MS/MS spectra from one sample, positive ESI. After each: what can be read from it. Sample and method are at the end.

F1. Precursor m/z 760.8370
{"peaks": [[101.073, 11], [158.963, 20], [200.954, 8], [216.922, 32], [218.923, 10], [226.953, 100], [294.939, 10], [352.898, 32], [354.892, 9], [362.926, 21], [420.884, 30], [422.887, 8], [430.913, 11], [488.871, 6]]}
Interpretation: Reads as salt cluster ion (C10H10O20ClNa12+). Elutes at 786 s.

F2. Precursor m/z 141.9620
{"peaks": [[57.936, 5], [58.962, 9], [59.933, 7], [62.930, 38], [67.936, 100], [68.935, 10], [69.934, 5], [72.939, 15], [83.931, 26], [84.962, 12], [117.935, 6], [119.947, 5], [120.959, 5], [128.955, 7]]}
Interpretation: Reads as inorganic or metal-containing ion. Elutes at 800 s.

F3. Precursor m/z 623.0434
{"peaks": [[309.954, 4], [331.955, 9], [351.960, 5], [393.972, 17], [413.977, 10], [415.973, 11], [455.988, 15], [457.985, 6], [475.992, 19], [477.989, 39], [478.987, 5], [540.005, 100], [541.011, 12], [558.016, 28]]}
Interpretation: Reads as inorganic or metal-containing ion. This scan alone may not settle the call. Elutes at 801 s.

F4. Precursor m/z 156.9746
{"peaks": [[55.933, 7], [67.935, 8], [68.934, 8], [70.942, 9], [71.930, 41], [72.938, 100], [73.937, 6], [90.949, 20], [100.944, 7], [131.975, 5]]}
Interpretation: Reads as inorganic or metal-containing ion. Elutes at 814 s.

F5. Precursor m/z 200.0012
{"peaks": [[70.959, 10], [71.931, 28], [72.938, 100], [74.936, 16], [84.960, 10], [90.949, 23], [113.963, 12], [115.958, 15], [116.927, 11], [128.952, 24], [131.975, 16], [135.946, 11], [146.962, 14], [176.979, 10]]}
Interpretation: Reads as inorganic or metal-containing ion. Elutes at 819 s.

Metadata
Sample origin: Homo sapiens
MS platform: maXis
Preparation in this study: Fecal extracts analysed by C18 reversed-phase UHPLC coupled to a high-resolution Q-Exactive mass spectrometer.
Clinical group: Crohn's disease
Material: feces
Study: IBD Severity Part 2 Human Samples
Tags: Human, IBD, Fecal, Serum
